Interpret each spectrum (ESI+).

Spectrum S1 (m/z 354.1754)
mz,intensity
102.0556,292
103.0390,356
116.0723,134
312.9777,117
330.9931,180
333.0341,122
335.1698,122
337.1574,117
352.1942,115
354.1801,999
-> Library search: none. No confident formula. By mass alone: 103.0390 C4H7O3+, 102.0556 C4H8NO2+. RT = 2.5 min

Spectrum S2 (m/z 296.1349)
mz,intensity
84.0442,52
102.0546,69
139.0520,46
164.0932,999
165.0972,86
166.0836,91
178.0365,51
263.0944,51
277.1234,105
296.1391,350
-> Tentatively N6,N6-Dimethyladenosine, CN(C)c1ncnc2c1ncn2C1OC(CO)C(O)C1O or a related isomer (C12H17N5O4, [M+H]+). Class: Purine nucleosides. (p = 0.55). RT = 2.2 min.
Fragment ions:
- 84.0442: C4H6NO+
- 102.0546: C4H8NO2+
- 164.0932: C7H10N5+
- 178.0365: C6H4N5O2+
Chance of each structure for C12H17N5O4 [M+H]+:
- 0.25 N6,N6-Dimethyladenosine, CN(C)c1ncnc2c1ncn2C1OC(CO)C(O)C1O
- 0.07 CNc1nc(C)nc2c1ncn2C1OC(CO)C(O)C1O
- 0.03 n6-ethyladenosine, CCNc1ncnc2c1ncn2C1OC(CO)C(O)C1O
- 0.65 not listed

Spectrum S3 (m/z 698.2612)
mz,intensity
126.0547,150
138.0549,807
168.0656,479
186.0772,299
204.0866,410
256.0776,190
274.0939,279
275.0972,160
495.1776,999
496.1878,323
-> Best ion formula, uncertain: C27H44N3O18+. (p = 0.83). RT = 0.6 min.
Fragment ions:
- 126.0547: C6H8NO2+
- 138.0549: C7H8NO2+
- 168.0656: C8H10NO3+
- 204.0866: C8H14NO5+
- 256.0776: C6H14N3O8+
- 274.0939: C14H14N2O4+•
- 275.0972: C8H19O10+
- 496.1878: C16H34NO16+
Chance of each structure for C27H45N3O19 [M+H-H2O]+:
- 0.30 alpha-Neup5Ac-(2->6)-GlcpNAc-(1->4)-GlcpNAc, CC(=O)NC1C(O)OC(CO)C(OC2OC(COC3(C(=O)O)CC(O)C(NC(C)=O)C(C(O)C(O)CO)O3)C(O)C(O)C2NC(C)=O)C1O
- 0.09 CC(=O)NC1C(OC2C(O)C(COC3(C(=O)O)CC(O)C(NC(C)=O)C(C(O)C(O)CO)O3)OC(O)C2NC(C)=O)OC(CO)C(O)C1O
- 0.05 CC(=O)NC1C(OC2C(O)C(CO)OC(O)C2NC(C)=O)OC(COC2(C(=O)O)CC(O)C(NC(C)=O)C(C(O)C(O)CO)O2)C(O)C1O
- 0.03 CC(=O)NC1C(O)OC(COC2OC(COC3(C(=O)O)CC(O)C(NC(C)=O)C(C(O)C(O)CO)O3)C(O)C(O)C2NC(C)=O)C(O)C1O (in silico)
- 0.53 not listed

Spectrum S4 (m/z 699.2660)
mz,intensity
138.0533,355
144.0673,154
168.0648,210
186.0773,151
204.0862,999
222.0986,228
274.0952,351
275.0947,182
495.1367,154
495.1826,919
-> Likely formula C27H43N3O18 ([M+H]+, ion C27H44N3O18+). Class: Organooxygen compounds. What was isolated is the M+1 isotope of that ion. (p = 0.75). RT = 0.6 min

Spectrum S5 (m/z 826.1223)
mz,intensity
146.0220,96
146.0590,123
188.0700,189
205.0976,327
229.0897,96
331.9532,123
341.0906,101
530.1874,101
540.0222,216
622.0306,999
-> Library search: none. No confident formula. RT = 2.0 min

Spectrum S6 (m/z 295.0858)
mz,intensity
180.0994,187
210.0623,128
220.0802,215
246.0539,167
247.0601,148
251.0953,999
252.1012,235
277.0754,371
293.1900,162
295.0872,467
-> Likely formula C12H14N4O3S ([M+H]+, ion C12H15N4O3S+). A better scan would help confirm this. (p = 0.86). RT = 2.6 min.
Fragment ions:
- 180.0994: C8H12N4O+•
- 251.0953: C11H15N4OS+ (loss of CO2)
- 277.0754: C12H13N4O2S+ (loss of H2O)
- 295.0872: precursor

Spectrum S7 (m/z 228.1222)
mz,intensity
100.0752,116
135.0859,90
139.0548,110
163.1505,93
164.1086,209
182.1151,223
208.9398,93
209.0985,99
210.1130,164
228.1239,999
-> Best ion formula, uncertain: C11H18NO4+. RT = 1.9 min

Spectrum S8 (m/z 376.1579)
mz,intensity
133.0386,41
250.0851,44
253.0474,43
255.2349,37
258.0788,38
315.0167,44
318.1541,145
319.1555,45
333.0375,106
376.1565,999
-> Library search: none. No confident formula. RT = 2.5 min

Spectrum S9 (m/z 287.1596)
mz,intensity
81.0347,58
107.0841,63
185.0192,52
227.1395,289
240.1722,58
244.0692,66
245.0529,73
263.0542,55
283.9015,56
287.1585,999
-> Best ion formula, uncertain: C13H23N2O5+. RT = 2.1 min

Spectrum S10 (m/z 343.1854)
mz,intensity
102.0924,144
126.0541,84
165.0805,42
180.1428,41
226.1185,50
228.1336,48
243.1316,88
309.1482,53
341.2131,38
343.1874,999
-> Composition C16H27N2O6+; not identified further. A better scan would help confirm this. RT = 2.3 min

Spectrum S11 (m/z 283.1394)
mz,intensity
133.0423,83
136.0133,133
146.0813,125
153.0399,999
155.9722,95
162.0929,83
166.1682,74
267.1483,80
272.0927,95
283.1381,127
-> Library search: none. Ranked ion formulas (unconfirmed): C12H19N4O4+ (score 0.09, explains 53%). By mass alone: 146.0813 C6H12NO3+. RT = 1.0 min

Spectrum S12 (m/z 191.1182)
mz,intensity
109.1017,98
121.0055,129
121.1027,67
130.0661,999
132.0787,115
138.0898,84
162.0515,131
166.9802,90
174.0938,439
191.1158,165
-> Best ion formula, uncertain: C11H15N2O+. The call may need more than this one scan. RT = 2.2 min

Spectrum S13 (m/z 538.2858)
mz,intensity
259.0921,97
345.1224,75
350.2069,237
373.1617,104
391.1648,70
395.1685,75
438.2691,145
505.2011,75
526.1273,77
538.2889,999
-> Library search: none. No confident formula. RT = 2.1 min

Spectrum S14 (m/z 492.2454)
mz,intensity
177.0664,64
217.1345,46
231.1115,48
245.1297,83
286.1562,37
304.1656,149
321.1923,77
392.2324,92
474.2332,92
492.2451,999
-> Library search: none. Ranked ion formulas (unconfirmed): C26H33F3N3O3+ (score 0.11, explains 92%). Precursor loses H2O to 474.2332. RT = 2.0 min

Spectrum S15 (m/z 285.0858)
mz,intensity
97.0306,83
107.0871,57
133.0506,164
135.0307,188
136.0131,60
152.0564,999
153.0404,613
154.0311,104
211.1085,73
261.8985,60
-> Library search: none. No confident formula. RT = 0.6 min

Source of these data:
Organism: Homo sapiens
Acquired on: maXis impact HD
Study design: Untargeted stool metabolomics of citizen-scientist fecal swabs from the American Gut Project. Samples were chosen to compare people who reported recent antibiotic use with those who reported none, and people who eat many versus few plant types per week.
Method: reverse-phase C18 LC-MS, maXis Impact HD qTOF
Extract: 90% ethanol-water
Material: stool (fecal swab)
Dataset: American Gut Phase 1 - Metabolomics
Tags: human, stool, fecal, metabolome
Repository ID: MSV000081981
